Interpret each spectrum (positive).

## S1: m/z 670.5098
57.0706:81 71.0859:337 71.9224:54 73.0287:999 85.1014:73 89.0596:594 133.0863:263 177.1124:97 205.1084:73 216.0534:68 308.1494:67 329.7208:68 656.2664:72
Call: Fragment formulas: 177.1124 C8H17O4+, 133.0863 C6H13O3+, 89.0596 C4H9O2+, 73.0287 C3H5O2+, 71.0859 C5H11+, 57.0706 C4H9+. Likely formula C34H68O11 ([M+NH4]+, ion C34H72NO11+). RT = 5.8 min

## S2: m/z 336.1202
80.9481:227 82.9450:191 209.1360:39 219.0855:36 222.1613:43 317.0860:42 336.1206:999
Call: Best ion formula, uncertain: C18H19NNaO4+. A better scan would help confirm this. RT = 5.8 min

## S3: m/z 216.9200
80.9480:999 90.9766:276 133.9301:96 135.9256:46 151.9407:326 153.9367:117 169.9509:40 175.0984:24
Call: Likely inorganic or metal-containing ion. RT = 5.9 min

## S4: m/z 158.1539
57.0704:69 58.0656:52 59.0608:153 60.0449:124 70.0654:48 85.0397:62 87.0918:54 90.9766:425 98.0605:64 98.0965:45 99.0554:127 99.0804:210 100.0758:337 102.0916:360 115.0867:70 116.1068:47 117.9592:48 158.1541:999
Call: Likely formula C9H19NO ([M+H]+, ion C9H20NO+). RT = 6.0 min

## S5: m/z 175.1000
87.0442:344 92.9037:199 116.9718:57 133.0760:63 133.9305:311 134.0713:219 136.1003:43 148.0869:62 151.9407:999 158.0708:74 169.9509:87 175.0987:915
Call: Unknown. RT = 6.0 min

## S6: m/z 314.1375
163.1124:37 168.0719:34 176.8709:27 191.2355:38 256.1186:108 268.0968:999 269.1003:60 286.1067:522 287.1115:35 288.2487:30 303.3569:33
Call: [M+H]+ of C18H19NO4; best candidate, uncertain: Coumarin 314, CCOC(=O)c1cc2cc3c4c(c2oc1=O)CCCN4CCC3. RT = 6.6 min.
Possible structures for C18H19NO4 [M+H]+ (probability): Coumarin 314, CCOC(=O)c1cc2cc3c4c(c2oc1=O)CCCN4CCC3: 0.70 | none of these: 0.30

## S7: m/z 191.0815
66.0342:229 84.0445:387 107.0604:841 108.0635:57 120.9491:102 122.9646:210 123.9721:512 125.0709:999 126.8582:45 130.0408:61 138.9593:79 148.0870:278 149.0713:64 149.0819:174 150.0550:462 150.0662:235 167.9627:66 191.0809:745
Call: By mass alone: 107.0604 C6H7N2+, 84.0445 C4H6NO+, 66.0342 C4H4N+. Commonly read as 84.0445 (glutamate or glutamine fragment), though other structures fit. RT = 6.7 min

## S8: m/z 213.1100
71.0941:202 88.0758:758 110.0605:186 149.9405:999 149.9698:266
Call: Likely inorganic or metal-containing ion. A better scan would help confirm this. RT = 6.9 min

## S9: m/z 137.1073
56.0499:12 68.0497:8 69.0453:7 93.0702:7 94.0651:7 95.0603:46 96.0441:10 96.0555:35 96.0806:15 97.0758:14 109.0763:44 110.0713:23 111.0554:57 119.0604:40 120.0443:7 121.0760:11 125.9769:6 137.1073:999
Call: Fragment formulas: 121.0760 C7H9N2+, 109.0763 C6H9N2+, 97.0758 C5H9N2+, 96.0806 C6H10N+, 95.0603 C5H7N2+, 56.0499 C3H6N+. The ion is C8H13N2+. RT = 7.0 min

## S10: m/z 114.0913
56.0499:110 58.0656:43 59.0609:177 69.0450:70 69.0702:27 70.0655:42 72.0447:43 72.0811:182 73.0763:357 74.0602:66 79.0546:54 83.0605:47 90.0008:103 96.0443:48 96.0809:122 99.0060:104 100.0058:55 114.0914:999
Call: Likely formula C6H11NO ([M+H]+, ion C6H12NO+). RT = 7.0 min

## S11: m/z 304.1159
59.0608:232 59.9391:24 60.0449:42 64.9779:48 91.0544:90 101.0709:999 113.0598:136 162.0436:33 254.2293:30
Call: By mass alone: 101.0709 C4H9N2O+, 91.0544 C7H7+, 59.0608 C2H7N2+. RT = 7.3 min

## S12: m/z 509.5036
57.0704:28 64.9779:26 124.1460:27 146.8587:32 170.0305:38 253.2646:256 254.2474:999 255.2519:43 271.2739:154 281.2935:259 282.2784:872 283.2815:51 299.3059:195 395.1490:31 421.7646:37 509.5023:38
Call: Assigned ions: 282.2784 C18H36NO+, 281.2935 C18H37N2+, 254.2474 C16H32NO+, 253.2646 C16H33N2+. Likely N-[2-(tetradecanoylamino)ethyl]hexadecanamide, CCCCCCCCCCCCCCCC(=O)NCCNC(=O)CCCCCCCCCCCCC or a close isomer (C32H64N2O2, [M+H]+). Class: Fatty Acyls. RT = 7.3 min.
Possible structures for C32H64N2O2 [M+H]+ (probability): N-[2-(tetradecanoylamino)ethyl]hexadecanamide, CCCCCCCCCCCCCCCC(=O)NCCNC(=O)CCCCCCCCCCCCC: 0.78 | none of these: 0.22

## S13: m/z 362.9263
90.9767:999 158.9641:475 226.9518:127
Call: Probably not a sample metabolite as such: salt cluster ion, C5H5O10Na6+. RT = 7.4 min

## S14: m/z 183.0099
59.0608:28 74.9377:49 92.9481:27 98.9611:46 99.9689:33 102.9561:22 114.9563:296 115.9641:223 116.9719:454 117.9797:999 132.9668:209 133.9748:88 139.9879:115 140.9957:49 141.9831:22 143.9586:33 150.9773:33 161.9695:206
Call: Likely inorganic or metal-containing ion. RT = 7.4 min

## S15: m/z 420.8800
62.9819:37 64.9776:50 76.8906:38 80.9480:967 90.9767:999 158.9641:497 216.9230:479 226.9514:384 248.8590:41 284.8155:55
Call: Likely inorganic or metal-containing ion. RT = 7.4 min

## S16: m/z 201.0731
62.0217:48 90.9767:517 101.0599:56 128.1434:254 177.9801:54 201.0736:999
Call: By mass alone: 101.0599 C5H9O2+. RT = 7.5 min

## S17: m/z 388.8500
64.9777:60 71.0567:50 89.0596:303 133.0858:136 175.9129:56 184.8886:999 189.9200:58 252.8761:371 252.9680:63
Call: Likely inorganic or metal-containing ion. RT = 7.8 min

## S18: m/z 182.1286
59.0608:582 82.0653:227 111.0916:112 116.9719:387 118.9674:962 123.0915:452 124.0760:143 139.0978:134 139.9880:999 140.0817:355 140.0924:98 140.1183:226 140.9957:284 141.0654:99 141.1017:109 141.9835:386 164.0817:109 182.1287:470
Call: The ion is C9H16N3O+. Another ion of the same compound would help confirm this. RT = 7.9 min

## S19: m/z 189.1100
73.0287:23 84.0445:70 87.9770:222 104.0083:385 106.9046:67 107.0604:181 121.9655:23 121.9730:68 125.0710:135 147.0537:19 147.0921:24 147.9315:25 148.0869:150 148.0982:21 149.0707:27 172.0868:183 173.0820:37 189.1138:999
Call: By mass alone: 107.0604 C6H7N2+. RT = 7.9 min

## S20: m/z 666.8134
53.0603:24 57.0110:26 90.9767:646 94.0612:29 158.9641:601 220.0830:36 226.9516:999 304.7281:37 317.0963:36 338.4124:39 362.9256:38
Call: Likely inorganic or metal-containing ion. RT = 8.0 min

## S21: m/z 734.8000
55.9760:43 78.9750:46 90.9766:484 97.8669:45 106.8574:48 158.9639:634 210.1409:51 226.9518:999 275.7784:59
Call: Probably not a sample metabolite as such: salt cluster ion, C8H4O10Cl2F12Na6K+. RT = 8.0 min

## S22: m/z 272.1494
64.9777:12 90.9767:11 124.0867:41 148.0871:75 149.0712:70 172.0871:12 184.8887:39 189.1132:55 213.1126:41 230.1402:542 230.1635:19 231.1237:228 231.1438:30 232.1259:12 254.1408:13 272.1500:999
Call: Best ion formula, uncertain: C14H18N5O+. Another ion of the same compound would help confirm this. RT = 8.2 min

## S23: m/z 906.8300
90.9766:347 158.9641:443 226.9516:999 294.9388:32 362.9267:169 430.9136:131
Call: Probably not a sample metabolite as such: salt cluster ion, C13H13O26Na14+. A better scan would help confirm this. RT = 8.2 min

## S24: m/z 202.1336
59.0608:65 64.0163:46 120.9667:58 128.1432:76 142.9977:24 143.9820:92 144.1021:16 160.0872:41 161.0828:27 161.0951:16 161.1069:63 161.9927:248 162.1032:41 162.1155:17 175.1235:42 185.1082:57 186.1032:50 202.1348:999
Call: Best ion formula, uncertain: C12H16N3+. A better scan would help confirm this. RT = 8.2 min

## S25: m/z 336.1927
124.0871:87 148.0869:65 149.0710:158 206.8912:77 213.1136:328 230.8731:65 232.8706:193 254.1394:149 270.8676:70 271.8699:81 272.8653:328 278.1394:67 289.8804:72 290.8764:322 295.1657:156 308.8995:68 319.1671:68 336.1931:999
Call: Neutral losses: NH3 to 319.1671. RT = 8.2 min

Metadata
MS platform: Q Exactive
Preparation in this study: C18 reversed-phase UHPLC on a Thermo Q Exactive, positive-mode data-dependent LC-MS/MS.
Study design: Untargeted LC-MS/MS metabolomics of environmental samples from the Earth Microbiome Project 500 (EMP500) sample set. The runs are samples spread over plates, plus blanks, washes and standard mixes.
This injection: material: standard mix; method: C18 reversed-phase UHPLC, Q Exactive, positive mode; run type: standard
Title: EMP 500 Metabolomics
Keywords: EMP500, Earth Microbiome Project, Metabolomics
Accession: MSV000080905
